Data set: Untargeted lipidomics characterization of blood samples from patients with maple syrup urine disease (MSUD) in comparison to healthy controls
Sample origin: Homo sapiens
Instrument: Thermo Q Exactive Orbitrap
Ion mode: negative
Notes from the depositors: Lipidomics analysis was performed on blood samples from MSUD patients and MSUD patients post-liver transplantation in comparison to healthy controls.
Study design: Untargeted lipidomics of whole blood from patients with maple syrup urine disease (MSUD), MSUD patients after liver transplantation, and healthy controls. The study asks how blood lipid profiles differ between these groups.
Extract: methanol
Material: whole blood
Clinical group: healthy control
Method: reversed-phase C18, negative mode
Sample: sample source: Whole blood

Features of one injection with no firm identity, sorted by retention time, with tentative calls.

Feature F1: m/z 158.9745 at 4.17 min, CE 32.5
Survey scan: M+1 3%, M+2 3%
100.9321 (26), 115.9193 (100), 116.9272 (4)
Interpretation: Likely inorganic or metal-containing ion. Estimated probability 0.80.

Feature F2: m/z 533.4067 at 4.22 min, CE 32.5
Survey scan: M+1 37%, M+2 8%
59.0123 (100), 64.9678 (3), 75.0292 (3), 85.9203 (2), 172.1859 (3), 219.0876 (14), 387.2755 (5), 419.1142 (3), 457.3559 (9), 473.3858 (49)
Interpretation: Formula candidates: C30H53N4O4-, score 0.49.

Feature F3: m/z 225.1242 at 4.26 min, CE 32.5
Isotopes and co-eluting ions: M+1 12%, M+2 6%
64.9385 (3), 68.9940 (4), 87.0071 (6), 141.8552 (3), 181.8879 (4), 182.1177 (33, C10H16NO2- (HNCO lost)), 215.8191 (4), 225.1243 (100, precursor)
Interpretation: Likely formula C11H18N2O3 ([M-H]-, ion C11H17N2O3-). A better scan would help confirm this. Estimated probability 0.74.
Possible structures for C11H18N2O3 [M-H]- (probability): 0.23 pentobarbital, CCCC(C)C1(CC)C(=O)NC(=O)NC1=O | 0.77 something else

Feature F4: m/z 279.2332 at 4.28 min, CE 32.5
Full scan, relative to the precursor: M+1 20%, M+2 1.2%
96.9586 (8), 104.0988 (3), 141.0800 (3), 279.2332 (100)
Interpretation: Ion formula probably C18H31O2-.

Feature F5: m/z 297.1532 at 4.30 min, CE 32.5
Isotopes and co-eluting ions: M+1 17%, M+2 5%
64.0582 (1), 95.1045 (1), 183.0112 (10, C8H7O3S-), 184.0191 (1, C8H8O3S-•), 297.1528 (100, precursor)
Interpretation: Likely formula C16H26O3S ([M-H]-, ion C16H25O3S-). Estimated probability 0.72.
Possible structures for C16H26O3S [M-H]- (probability): 0.20 4-decan-3-ylbenzenesulfonic acid, CCCCCCCC(CC)c1ccc(S(=O)(=O)O)cc1 | 0.04 4-decylbenzenesulfonic acid, CCCCCCCCCCc1ccc(S(=O)(=O)O)cc1 | 0.04 4-(7-methylnonan-3-yl)benzenesulfonic acid, CCC(C)CCCC(CC)c1ccc(S(=O)(=O)O)cc1 | 0.72 something else

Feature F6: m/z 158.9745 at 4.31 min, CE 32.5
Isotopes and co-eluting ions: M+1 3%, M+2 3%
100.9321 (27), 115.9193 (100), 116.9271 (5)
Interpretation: Likely inorganic or metal-containing ion. Estimated probability 0.80.

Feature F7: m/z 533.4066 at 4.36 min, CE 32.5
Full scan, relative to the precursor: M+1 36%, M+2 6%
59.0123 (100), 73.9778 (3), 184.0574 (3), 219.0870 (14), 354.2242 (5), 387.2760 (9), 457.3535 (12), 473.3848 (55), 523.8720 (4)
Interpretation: Mass differences fit C2H4O2 to 473.3848. Formula candidates: C30H53N4O4-, score 0.08.

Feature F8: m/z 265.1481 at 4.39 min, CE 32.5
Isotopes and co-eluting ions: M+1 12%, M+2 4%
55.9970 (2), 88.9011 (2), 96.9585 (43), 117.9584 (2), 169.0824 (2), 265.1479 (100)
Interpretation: Likely formula C12H26O4S ([M-H]-, ion C12H25O4S-).

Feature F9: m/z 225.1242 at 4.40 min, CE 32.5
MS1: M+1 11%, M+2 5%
53.9424 (3), 67.9308 (3), 96.8689 (3), 101.0515 (3), 122.9055 (6), 158.9313 (3), 182.1177 (34, C10H16NO2- (HNCO lost)), 225.1243 (100, precursor)
Interpretation: Likely formula C11H18N2O3 ([M-H]-, ion C11H17N2O3-). Estimated probability 0.71.
Possible structures for C11H18N2O3 [M-H]- (probability): 0.24 pentobarbital, CCCC(C)C1(CC)C(=O)NC(=O)NC1=O | 0.76 something else

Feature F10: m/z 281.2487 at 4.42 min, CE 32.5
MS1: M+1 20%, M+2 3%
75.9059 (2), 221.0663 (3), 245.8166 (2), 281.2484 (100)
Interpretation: Ion formula C18H33O2-; adduct and structure open.

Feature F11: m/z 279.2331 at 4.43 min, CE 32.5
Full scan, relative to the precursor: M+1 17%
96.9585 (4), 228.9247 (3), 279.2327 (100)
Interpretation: Ion formula probably C18H31O2-. A better scan would help confirm this.

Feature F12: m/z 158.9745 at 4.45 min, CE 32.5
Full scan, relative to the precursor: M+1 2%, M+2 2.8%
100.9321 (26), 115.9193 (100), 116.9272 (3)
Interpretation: Likely inorganic or metal-containing ion. Estimated probability 0.80.

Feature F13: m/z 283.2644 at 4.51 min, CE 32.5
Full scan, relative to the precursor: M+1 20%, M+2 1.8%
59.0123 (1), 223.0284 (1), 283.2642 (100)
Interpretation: Ion formula C18H35O2-; adduct and structure open. A better scan would help confirm this.

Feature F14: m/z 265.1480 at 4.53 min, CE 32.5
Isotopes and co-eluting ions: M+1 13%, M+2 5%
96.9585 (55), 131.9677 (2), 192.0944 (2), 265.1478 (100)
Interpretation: Ion formula probably C12H25O4S-.

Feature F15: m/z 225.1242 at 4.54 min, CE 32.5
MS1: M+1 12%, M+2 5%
87.0070 (5), 148.0261 (4), 168.2084 (4), 175.0928 (4), 181.1590 (4), 182.1176 (34, C10H16NO2- (HNCO lost)), 200.8123 (4), 225.1242 (100, precursor)
Interpretation: Likely formula C11H18N2O3 ([M-H]-, ion C11H17N2O3-). A better scan would help confirm this. Estimated probability 0.76.
Possible structures for C11H18N2O3 [M-H]- (probability): 0.16 pentobarbital, CCCC(C)C1(CC)C(=O)NC(=O)NC1=O | 0.84 something else

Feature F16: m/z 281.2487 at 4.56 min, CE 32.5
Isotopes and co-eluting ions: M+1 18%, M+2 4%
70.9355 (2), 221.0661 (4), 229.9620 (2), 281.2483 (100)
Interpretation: Ion formula C18H33O2-; adduct and structure open.

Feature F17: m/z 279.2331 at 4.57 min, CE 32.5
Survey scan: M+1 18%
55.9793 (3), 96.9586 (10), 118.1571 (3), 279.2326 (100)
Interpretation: Ion formula probably C18H31O2-.

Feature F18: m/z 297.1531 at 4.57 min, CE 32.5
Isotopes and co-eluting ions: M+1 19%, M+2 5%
161.0659 (1), 183.0113 (10, C8H7O3S-), 184.0190 (2, C8H8O3S-•), 226.7676 (1), 297.1529 (100, precursor)
Interpretation: Ion formula probably C16H25O3S-. Estimated probability 0.64.
Possible structures for C16H26O3S [M-H]- (probability): 0.11 4-decan-3-ylbenzenesulfonic acid, CCCCCCCC(CC)c1ccc(S(=O)(=O)O)cc1 | 0.05 4-decylbenzenesulfonic acid, CCCCCCCCCCc1ccc(S(=O)(=O)O)cc1 | 0.84 something else

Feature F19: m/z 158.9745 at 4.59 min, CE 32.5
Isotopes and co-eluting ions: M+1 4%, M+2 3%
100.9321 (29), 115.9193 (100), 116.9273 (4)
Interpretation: Likely inorganic or metal-containing ion. Estimated probability 0.80.

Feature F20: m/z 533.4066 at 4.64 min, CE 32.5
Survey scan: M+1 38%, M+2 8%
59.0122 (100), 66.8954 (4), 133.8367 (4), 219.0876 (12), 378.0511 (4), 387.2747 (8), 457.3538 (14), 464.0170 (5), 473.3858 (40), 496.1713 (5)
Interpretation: Formula candidates: C30H53N4O4-, score 0.34.

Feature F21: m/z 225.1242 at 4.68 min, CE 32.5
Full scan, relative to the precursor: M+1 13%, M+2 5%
70.0136 (3), 87.0076 (3, C3H3O3-), 125.9400 (3), 182.1179 (28, C10H16NO2- (HNCO lost)), 225.1244 (100, precursor)
Interpretation: Likely formula C11H18N2O3 ([M-H]-, ion C11H17N2O3-). Estimated probability 0.86.
Possible structures for C11H18N2O3 [M-H]- (probability): 0.32 pentobarbital, CCCC(C)C1(CC)C(=O)NC(=O)NC1=O | 0.68 something else

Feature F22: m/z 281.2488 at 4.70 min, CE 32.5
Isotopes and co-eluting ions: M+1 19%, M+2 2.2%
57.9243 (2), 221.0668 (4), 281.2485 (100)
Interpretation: Ion formula probably C18H33O2-. A better scan would help confirm this.

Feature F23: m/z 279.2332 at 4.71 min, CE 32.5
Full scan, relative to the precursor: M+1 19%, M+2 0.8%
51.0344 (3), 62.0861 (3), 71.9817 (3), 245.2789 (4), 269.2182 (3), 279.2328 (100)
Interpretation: Ion formula probably C18H31O2-.

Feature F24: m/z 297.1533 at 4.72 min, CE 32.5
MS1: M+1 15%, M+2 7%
59.0122 (2), 73.8847 (2), 133.1508 (2), 183.0108 (12, C8H7O3S-), 297.1528 (100, precursor)
Interpretation: Likely formula C16H26O3S ([M-H]-, ion C16H25O3S-). Likely class: Benzene and substituted derivatives. A better scan would help confirm this. Estimated probability 0.93.
Possible structures for C16H26O3S [M-H]- (probability): 0.17 4-decan-3-ylbenzenesulfonic acid, CCCCCCCC(CC)c1ccc(S(=O)(=O)O)cc1 | 0.06 4-decan-2-ylbenzenesulfonic acid, CCCCCCCCC(C)c1ccc(S(=O)(=O)O)cc1 | 0.04 4-decylbenzenesulfonic acid, CCCCCCCCCCc1ccc(S(=O)(=O)O)cc1 | 0.04 4-decan-5-ylbenzenesulfonic acid, CCCCCC(CCCC)c1ccc(S(=O)(=O)O)cc1 | 0.03 C10-LAS, CCCCCCC(CCC)c1ccc(S(=O)(=O)O)cc1 | 0.66 something else

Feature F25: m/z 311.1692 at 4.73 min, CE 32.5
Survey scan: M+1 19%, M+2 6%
51.9882 (1), 75.8932 (1), 183.0115 (10, C8H7O3S-), 311.1688 (100, precursor)
Interpretation: Likely formula C17H28O3S ([M-H]-, ion C17H27O3S-). Likely class: Benzene and substituted derivatives. A better scan would help confirm this. Estimated probability 0.91.
Possible structures for C17H28O3S [M-H]- (probability): 0.12 4-undecan-3-ylbenzenesulfonic acid, CCCCCCCCC(CC)c1ccc(S(=O)(=O)O)cc1 | 0.10 4-undecan-6-ylbenzenesulfonic acid, CCCCCC(CCCCC)c1ccc(S(=O)(=O)O)cc1 | 0.06 C11-LAS, CCCCCCC(CCCC)c1ccc(S(=O)(=O)O)cc1 | 0.06 4-undecan-2-ylbenzenesulfonic acid, CCCCCCCCCC(C)c1ccc(S(=O)(=O)O)cc1 | 0.66 something else

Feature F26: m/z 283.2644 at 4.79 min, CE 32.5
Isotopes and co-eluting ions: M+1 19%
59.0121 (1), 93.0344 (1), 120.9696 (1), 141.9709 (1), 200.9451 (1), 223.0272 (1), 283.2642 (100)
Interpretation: Likely formula C18H36O2 ([M-H]-, ion C18H35O2-).

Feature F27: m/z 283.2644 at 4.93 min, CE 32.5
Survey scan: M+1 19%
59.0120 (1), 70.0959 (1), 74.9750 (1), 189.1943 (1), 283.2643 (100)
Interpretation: Likely formula C18H36O2 ([M-H]-, ion C18H35O2-).

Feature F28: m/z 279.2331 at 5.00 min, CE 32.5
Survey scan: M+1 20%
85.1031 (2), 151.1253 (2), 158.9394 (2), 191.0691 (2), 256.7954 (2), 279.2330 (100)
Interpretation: Ion formula probably C18H31O2-.
